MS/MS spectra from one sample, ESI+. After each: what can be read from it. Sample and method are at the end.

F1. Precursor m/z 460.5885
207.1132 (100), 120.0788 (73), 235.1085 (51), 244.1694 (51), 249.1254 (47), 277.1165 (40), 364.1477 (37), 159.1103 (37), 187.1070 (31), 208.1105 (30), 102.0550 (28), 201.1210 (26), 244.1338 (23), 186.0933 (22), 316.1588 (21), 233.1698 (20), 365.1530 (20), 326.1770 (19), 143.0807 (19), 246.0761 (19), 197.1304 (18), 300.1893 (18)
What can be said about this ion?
Small ions: 143.0807 C6H11N2O2+, 102.0550 C4H8NO2+. RT 4.0 min.

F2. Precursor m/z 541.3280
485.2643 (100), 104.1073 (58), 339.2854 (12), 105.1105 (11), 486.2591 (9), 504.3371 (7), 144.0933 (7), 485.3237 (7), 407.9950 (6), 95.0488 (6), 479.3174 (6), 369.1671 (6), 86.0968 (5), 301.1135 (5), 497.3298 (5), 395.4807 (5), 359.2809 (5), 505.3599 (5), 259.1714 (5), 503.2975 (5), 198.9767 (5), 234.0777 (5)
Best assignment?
Losses from the precursor: C4H8 to 485.2643. Small ions: 104.1073 C5H14NO+, 86.0968 C5H12N+. Often a marker: 104.1073 (choline); isomers are possible. RT 7.0 min.

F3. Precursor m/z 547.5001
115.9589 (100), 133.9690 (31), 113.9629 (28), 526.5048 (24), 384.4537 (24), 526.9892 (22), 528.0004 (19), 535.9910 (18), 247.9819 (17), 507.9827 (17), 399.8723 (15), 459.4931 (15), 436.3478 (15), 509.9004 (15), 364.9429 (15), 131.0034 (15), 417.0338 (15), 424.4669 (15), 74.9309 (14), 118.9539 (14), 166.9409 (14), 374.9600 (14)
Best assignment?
Reads as inorganic or metal-containing ion. (p = 0.65). RT 13.8 min.

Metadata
Organism or sample type: Mus musculus
Mass spectrometer: maXis
Preparation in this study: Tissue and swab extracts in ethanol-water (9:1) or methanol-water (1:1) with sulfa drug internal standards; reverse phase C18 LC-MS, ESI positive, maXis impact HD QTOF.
Method: extraction methanol-water (1:1); C18 positive ESI
Genotype: specific pathogen free
Sex: female
Health: healthy
Extract: methanol-water (1:1)
Title: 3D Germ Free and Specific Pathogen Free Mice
